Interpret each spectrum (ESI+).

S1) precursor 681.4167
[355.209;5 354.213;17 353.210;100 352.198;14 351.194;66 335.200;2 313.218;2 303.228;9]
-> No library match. Tentative formulas, best first: C35H62NaO11+, score 0.10. tR 332 s.

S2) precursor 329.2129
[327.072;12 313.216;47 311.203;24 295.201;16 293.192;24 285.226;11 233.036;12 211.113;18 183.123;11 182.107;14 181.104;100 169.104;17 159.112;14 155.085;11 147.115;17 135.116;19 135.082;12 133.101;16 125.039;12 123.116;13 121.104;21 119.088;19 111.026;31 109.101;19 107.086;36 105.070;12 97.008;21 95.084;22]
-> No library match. No formula scored well. Losses from the precursor: H2O to 311.203, 2 H2O to 293.192, CO2 to 285.226. Fragments with one fitting formula: 107.086 C8H11+. tR 337 s.

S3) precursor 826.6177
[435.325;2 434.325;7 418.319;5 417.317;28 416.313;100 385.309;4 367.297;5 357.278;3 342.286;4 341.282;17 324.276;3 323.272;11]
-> Best ion formula, uncertain: C50H84NO8+. This ion alone may not settle the call. tR 344 s.
Peak formulas, by exact mass: 323.272 = C24H35+; 341.282 = C24H37O+; 367.297 = C26H39O+; 385.309 = C26H41O2+; 416.313 = C26H42NO3+; 434.325 = C26H44NO4+

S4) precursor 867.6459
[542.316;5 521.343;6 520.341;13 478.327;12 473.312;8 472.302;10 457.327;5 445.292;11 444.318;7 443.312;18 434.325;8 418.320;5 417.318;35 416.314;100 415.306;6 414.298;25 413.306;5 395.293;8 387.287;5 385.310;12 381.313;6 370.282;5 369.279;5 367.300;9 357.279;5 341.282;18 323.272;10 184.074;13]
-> Best ion formula, uncertain: C52H87N2O8+. tR 345 s.
Peak formulas, by exact mass: 184.074 = C12H10NO+; 323.272 = C24H35+; 357.279 = C24H37O2+; 367.300 = C26H39O+; 369.279 = C25H37O2+; 385.310 = C26H41O2+; 413.306 = C27H41O3+; 414.298 = C26H40NO3+; 416.314 = C26H42NO3+; 434.325 = C26H44NO4+; 478.327 = C31H44NO3+; 520.341 = C33H46NO4+

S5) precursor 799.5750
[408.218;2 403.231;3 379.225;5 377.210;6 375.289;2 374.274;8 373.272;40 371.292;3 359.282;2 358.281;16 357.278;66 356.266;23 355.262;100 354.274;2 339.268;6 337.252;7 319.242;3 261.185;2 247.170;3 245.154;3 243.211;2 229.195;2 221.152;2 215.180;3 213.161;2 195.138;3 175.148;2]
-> Best ion formula, uncertain: C48H79O9+. tR 350 s.
Peak formulas, by exact mass: 337.252 = C24H33O+; 339.268 = C24H35O+; 355.262 = C24H35O2+; 357.278 = C24H37O2+; 373.272 = C24H37O3+; 377.210 = C25H29O3+; 379.225 = C25H31O3+

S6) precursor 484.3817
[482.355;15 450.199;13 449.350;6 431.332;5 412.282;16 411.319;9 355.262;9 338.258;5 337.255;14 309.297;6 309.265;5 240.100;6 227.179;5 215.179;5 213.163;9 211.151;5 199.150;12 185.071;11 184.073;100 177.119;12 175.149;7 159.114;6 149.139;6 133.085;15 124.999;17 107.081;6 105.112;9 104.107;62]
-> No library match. No formula scored well. Fragments with one fitting formula: 149.139 C5H17N4O+, 104.107 C5H14NO+. Commonly read as 104.107 (choline), though other structures fit. tR 363 s.

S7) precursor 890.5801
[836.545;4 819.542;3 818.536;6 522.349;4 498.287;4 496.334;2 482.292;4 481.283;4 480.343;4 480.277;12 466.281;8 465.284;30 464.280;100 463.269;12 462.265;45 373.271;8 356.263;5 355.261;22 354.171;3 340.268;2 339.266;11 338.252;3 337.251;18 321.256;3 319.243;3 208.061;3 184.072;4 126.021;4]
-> C50H84NO10S+; most likely C50H83NO10S as [M+H]+. No structure assigned. Class: Steroids and steroid derivatives. tR 366 s.
Possible structures for C50H83NO10S [M+H]+ (probability): CC(CCC(=O)NCCS(=O)(=O)O)C1CCC2C3C(O)CC4CC(OC(=O)CCC(C)C5CCC6C7C(O)CC8CC(O)CCC8(C)C7CC(O)C56C)CCC4(C)C3CCC12C 0.11; CC(CCC(=O)NCCS(=O)(=O)O)C1CCC2C3CCC4CC(OC(=O)CCC(C)C5CCC6C7C(O)CC8CC(O)CCC8(C)C7CC(O)C56C)CCC4(C)C3CC(O)C12C (in silico) 0.04; none of these 0.85
Peak formulas, by exact mass: 126.021 = C2H8NO3S+; 339.266 = C24H35O+; 355.261 = C24H35O2+; 373.271 = C24H37O3+; 818.536 = C50H76NO6S+ (loss of H8O4); 836.545 = C50H78NO7S+ (loss of 3 H2O)

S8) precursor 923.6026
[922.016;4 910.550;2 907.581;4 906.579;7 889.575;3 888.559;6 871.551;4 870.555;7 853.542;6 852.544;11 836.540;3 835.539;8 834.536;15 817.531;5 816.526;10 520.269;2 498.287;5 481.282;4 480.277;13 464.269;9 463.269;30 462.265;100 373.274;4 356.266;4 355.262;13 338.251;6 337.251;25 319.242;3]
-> Best ion formula, uncertain: C50H87N2O11S+. This ion alone may not settle the call. tR 374 s.
Peak formulas, by exact mass: 834.536 = C50H76NO7S+ (loss of H11NO4); 852.544 = C50H78NO8S+ (loss of H9NO3); 870.555 = C50H80NO9S+ (loss of 2 H2O + NH3); 871.551 = C49H79N2O9S+ (loss of CH8O2); 888.559 = C50H82NO10S+ (loss of H2O + NH3); 906.579 = C50H84NO11S+ (loss of NH3)

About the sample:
Source given for the study: animalia
Acquired on: maXis
Preparation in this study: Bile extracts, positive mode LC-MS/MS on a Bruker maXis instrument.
Method: positive mode LC-MS/MS, maXis
Material: bile
Dataset: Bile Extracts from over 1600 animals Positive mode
